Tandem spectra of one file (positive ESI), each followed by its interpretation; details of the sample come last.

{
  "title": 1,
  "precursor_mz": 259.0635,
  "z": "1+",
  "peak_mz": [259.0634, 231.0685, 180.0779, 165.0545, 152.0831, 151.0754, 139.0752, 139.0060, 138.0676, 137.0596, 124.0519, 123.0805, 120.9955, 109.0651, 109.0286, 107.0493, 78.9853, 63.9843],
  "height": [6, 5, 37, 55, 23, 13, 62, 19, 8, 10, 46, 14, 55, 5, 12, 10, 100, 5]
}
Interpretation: No annotation. RT 1.9 min.

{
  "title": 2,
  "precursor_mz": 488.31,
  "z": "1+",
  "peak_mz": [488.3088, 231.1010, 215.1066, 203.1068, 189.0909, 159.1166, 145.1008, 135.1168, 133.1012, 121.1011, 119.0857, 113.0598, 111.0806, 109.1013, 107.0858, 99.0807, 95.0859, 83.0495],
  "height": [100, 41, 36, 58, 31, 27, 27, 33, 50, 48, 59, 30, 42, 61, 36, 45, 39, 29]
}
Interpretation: Ion formula probably C29H43O6+. The selected precursor is its M+1 isotope peak. RT 3.5 min.

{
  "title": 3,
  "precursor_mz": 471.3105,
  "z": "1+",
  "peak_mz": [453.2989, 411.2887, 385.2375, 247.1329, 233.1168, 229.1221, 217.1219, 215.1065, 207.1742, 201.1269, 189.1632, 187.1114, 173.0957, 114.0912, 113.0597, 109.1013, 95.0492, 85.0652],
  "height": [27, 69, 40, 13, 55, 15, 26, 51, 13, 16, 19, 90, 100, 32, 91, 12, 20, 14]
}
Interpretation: Low-mass fragments fit 109.1013 C8H13+, 85.0652 C5H9O+. RT 3.0 min.

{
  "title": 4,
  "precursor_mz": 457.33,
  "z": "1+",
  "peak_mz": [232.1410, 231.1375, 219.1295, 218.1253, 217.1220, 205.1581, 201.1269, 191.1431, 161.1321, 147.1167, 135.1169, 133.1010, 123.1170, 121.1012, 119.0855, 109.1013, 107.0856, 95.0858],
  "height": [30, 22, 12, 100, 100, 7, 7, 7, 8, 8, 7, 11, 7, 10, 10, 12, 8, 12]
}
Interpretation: Low-mass fragments fit 161.1321 C12H17+, 119.0855 C9H11+, 109.1013 C8H13+, 107.0856 C8H11+, 95.0858 C7H11+. RT 3.7 min.

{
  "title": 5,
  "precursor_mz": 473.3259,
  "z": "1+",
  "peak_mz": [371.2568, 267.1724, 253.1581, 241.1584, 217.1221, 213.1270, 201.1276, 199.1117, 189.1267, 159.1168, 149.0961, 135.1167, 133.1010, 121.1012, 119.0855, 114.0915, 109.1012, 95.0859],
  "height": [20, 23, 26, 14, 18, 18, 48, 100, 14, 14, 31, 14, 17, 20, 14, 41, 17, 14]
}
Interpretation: Low-mass fragments fit 119.0855 C9H11+, 109.1012 C8H13+, 95.0859 C7H11+. RT 3.4 min.

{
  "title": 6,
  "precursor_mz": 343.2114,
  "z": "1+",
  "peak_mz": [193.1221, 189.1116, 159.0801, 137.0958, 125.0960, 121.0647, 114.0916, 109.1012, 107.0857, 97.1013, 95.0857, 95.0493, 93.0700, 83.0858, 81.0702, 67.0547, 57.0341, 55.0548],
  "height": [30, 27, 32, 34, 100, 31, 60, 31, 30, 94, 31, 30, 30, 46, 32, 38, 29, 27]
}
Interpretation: Low-mass fragments fit 109.1012 C8H13+, 107.0857 C8H11+, 97.1013 C7H13+, 95.0857 C7H11+, 93.0700 C7H9+, 83.0858 C6H11+, 81.0702 C6H9+, 67.0547 C5H7+, 57.0341 C3H5O+, 55.0548 C4H7+. RT 3.1 min.

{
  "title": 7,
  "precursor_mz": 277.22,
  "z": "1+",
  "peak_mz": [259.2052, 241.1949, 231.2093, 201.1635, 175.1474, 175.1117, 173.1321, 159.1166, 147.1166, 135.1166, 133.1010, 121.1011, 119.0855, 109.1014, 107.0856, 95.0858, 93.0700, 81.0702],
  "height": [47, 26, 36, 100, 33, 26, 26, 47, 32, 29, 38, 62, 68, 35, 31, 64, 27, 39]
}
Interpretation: No annotation. RT 2.8 min.

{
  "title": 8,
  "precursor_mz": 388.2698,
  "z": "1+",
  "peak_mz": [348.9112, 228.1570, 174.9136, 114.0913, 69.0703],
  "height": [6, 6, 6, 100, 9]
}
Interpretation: Low-mass fragments fit 69.0703 C5H9+. RT 3.1 min.

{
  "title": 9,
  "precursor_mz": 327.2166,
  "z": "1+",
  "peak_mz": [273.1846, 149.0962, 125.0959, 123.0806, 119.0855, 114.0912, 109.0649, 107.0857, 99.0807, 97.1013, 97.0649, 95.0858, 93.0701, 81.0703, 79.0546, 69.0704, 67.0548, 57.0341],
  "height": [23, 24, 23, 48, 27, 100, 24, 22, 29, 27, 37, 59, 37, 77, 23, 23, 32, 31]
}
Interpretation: Low-mass fragments fit 119.0855 C9H11+, 107.0857 C8H11+, 97.1013 C7H13+, 95.0858 C7H11+, 93.0701 C7H9+, 81.0703 C6H9+, 79.0546 C6H7+, 69.0704 C5H9+, 67.0548 C5H7+, 57.0341 C3H5O+. RT 2.8 min.

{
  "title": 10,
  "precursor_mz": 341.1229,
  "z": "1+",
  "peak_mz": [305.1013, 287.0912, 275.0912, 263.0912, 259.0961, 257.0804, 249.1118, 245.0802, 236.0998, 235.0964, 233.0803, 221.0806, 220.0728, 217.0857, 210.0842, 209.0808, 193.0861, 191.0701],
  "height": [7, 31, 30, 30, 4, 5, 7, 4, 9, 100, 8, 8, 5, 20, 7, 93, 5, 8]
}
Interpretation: Unknown. RT 1.8 min.

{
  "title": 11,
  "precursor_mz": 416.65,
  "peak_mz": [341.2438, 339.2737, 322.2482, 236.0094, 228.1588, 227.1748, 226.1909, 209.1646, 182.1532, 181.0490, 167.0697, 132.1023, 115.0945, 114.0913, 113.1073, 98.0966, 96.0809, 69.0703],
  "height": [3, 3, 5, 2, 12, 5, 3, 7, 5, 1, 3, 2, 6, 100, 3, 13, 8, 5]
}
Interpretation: Low-mass fragments fit 98.0966 C6H12N+, 96.0809 C6H10N+. RT 3.2 min.

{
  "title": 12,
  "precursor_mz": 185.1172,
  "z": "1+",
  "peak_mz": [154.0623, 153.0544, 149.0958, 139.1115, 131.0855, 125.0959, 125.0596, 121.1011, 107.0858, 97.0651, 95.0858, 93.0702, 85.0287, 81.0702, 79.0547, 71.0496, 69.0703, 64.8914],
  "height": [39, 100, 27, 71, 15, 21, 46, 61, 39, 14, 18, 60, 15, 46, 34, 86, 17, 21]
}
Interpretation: Low-mass fragments fit 107.0858 C8H11+, 97.0651 C6H9O+, 95.0858 C7H11+, 93.0702 C7H9+, 85.0287 C4H5O2+, 81.0702 C6H9+, 79.0547 C6H7+, 71.0496 C4H7O+, 69.0703 C5H9+. RT 2.2 min.

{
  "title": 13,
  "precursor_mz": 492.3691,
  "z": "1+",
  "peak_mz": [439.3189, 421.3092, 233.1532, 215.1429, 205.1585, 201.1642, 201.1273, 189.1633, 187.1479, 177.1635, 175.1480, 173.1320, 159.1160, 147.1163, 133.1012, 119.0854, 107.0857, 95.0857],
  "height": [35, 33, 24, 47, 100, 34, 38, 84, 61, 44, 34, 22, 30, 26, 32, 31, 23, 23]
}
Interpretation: Low-mass fragments fit 173.1320 C13H17+, 119.0854 C9H11+, 107.0857 C8H11+, 95.0857 C7H11+. RT 3.9 min.

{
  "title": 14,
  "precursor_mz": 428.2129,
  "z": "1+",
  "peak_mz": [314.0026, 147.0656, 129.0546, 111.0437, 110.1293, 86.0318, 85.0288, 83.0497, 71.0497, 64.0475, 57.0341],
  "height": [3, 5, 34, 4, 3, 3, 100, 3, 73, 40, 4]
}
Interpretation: Low-mass fragments fit 85.0288 C4H5O2+, 71.0497 C4H7O+. RT 1.6 min.

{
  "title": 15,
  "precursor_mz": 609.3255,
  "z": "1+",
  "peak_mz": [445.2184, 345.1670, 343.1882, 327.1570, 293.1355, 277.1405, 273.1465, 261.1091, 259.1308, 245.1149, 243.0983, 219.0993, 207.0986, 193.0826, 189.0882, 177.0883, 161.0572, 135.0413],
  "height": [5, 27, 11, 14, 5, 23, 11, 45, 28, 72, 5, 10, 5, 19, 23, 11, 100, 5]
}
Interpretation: No confident match or formula. RT 4.1 min.

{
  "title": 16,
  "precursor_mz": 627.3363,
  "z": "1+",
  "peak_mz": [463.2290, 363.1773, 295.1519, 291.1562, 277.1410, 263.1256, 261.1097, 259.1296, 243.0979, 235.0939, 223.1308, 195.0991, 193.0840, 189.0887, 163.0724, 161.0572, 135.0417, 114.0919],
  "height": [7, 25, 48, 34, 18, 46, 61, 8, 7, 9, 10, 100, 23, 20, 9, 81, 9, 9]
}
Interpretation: Low-mass fragments fit 114.0919 C6H12NO+. RT 3.6 min.

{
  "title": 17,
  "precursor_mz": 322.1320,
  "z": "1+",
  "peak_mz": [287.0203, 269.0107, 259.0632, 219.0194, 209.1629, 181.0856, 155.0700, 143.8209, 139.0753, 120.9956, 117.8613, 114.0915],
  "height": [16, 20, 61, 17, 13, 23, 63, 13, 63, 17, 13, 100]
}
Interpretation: No confident match or formula. RT 1.9 min.

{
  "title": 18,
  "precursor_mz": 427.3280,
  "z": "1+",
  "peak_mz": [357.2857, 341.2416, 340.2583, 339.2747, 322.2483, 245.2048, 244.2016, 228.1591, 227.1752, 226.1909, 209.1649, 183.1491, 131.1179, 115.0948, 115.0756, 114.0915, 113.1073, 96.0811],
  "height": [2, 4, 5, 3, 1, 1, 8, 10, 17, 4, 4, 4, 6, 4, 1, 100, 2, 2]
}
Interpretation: Unassigned. RT 2.0 min.

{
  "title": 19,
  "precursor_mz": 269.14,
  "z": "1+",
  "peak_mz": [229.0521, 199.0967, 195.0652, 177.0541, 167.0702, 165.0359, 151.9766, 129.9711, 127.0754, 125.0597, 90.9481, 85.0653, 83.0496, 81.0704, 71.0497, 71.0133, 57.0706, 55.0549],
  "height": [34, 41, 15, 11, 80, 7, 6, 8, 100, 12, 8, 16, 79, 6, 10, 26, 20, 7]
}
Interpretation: Low-mass fragments fit 85.0653 C5H9O+, 83.0496 C5H7O+, 81.0704 C6H9+, 71.0497 C4H7O+, 71.0133 C3H3O2+, 57.0706 C4H9+, 55.0549 C4H7+. RT 2.5 min.

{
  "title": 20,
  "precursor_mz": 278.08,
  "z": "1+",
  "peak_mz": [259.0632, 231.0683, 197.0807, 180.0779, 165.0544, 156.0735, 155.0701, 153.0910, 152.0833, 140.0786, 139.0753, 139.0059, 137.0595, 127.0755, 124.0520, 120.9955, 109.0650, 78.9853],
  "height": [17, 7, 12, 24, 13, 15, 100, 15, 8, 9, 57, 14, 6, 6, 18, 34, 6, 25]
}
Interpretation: No confident match or formula. RT 2.0 min.

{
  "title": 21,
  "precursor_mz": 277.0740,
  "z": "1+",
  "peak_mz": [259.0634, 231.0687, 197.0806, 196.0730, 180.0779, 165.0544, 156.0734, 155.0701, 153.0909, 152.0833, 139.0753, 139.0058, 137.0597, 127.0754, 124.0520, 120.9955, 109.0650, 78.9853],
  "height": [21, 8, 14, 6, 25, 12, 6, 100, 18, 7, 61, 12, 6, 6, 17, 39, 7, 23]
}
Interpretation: Unknown. RT 1.9 min.

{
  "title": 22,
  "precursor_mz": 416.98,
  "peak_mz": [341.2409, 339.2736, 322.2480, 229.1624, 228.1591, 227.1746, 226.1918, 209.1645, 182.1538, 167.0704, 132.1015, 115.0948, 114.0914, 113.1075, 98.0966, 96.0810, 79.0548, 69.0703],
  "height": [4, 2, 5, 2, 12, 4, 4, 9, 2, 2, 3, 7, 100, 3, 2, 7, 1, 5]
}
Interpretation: Low-mass fragments fit 96.0810 C6H10N+, 69.0703 C5H9+. RT 3.3 min.

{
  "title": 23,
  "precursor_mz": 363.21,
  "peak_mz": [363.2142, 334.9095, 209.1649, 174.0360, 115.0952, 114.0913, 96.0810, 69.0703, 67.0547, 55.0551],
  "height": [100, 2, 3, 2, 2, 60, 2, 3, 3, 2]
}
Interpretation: Unassigned. RT 2.8 min.

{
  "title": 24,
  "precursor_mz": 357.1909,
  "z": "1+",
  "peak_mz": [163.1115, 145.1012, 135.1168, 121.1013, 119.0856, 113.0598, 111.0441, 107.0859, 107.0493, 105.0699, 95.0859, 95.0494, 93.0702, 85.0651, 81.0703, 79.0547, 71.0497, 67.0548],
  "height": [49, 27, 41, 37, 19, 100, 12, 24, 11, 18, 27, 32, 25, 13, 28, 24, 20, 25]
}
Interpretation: Low-mass fragments fit 119.0856 C9H11+, 107.0859 C8H11+, 105.0699 C8H9+, 95.0859 C7H11+, 93.0702 C7H9+, 85.0651 C5H9O+, 81.0703 C6H9+, 79.0547 C6H7+, 71.0497 C4H7O+, 67.0548 C5H7+. RT 3.6 min.

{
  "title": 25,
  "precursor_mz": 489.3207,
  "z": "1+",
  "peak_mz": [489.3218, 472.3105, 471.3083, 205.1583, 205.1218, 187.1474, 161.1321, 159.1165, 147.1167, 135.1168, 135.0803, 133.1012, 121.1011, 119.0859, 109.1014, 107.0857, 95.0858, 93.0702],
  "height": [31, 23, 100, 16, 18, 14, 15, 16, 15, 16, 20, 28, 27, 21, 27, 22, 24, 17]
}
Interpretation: Low-mass fragments fit 161.1321 C12H17+, 119.0859 C9H11+, 109.1014 C8H13+, 107.0857 C8H11+, 95.0858 C7H11+, 93.0702 C7H9+. RT 3.9 min.

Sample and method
Sample origin: Euphorbiaceae
Mass spectrometer: Q-Exactive Plus
Preparation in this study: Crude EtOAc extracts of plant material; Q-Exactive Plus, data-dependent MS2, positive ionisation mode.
Material: plant crude extract
Method: Q-Exactive Plus, ddMS2, positive mode
Extract: ethyl acetate
Setting: New Caledonia
Data set: New Caledonian Euphorbiaceae part1
